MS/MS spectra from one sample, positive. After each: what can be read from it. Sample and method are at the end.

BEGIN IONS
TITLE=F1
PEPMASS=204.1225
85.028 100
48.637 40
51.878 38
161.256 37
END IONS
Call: Ion formula C9H18NO4+; adduct and structure open. This scan alone may not settle the call. Some main peaks are unassigned, so the spectrum may be mixed. Observed at 5.1 min. Collision energy 50.

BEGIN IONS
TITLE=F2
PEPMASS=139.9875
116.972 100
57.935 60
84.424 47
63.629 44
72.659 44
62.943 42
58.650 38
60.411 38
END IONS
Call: Likely inorganic or metal-containing ion. This scan alone may not settle the call. Observed at 5.2 min. Collision energy 50.

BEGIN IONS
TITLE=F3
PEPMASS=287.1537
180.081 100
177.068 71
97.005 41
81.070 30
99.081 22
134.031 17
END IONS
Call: No confident match or formula. The spectrum may be mixed. Observed at 5.3 min. Collision energy 50.

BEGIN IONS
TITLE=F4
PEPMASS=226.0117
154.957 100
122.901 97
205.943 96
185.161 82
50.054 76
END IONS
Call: Likely inorganic or metal-containing ion. Observed at 5.3 min. Collision energy 50.

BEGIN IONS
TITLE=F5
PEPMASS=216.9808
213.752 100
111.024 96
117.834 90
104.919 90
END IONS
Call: Likely inorganic or metal-containing ion. Observed at 5.8 min. Collision energy 50.

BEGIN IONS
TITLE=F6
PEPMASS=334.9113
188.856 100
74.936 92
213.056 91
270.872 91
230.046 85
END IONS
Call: Likely inorganic or metal-containing ion. Observed at 6.0 min. Collision energy 50.

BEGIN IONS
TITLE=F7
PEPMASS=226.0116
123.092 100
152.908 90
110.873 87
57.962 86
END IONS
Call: Likely inorganic or metal-containing ion. Observed at 6.3 min. Collision energy 50.

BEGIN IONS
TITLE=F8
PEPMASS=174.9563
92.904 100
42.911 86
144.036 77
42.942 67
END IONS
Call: Likely inorganic or metal-containing ion. Observed at 6.4 min. Collision energy 50.

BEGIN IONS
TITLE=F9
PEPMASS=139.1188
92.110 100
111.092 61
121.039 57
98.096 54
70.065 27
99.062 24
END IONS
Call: Unassigned. The spectrum may be mixed. Observed at 6.6 min. Collision energy 50.

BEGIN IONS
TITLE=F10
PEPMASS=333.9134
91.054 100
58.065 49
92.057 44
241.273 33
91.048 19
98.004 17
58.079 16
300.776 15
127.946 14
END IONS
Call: No annotation. The spectrum may be mixed. Observed at 6.9 min. Collision energy 50.

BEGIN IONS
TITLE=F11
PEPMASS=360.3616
91.054 100 C7H7+
360.362 44 C25H46N+ precursor
234.201 32
END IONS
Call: Tentatively Cetalkonium, CCCCCCCCCCCCCCCC[N+](C)(C)Cc1ccccc1 or a related isomer (C25H46N, [M]+). Class: Benzene and substituted derivatives. This scan alone may not settle the call. Observed at 7.3 min. Collision energy 50.
Structure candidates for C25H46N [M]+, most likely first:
  Cetalkonium, CCCCCCCCCCCCCCCC[N+](C)(C)Cc1ccccc1: 0.29
  none of these: 0.71

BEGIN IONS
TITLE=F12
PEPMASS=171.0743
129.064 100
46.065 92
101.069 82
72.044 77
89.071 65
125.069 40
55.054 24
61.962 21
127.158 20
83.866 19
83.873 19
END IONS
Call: Mass differences fit C2H2O to 129.064, CH2O2 to 125.069. The spectrum may be mixed. Observed at 7.5 min. Collision energy 50.

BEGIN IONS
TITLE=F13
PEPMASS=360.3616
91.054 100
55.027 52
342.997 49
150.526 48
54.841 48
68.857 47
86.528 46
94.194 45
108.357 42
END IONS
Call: Tentative composition C25H46N+. Some main peaks are unassigned, so the spectrum may be mixed. Observed at 7.9 min. Collision energy 50.

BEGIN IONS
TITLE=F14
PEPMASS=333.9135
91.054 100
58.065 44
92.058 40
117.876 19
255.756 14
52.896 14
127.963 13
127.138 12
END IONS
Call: No annotation. The spectrum may be mixed. Observed at 8.1 min. Collision energy 50.

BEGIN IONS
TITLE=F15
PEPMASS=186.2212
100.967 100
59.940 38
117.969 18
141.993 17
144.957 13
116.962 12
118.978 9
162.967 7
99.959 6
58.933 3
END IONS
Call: Tentative composition C12H28N+. This spectrum alone may not be enough to confirm it. Some main peaks are unassigned, so the spectrum may be mixed. The spectrum may be mixed. Observed at 8.3 min. Collision energy 50.

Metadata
Instrument: Thermo Orbitrap Exploris 240
Run type: blank
Data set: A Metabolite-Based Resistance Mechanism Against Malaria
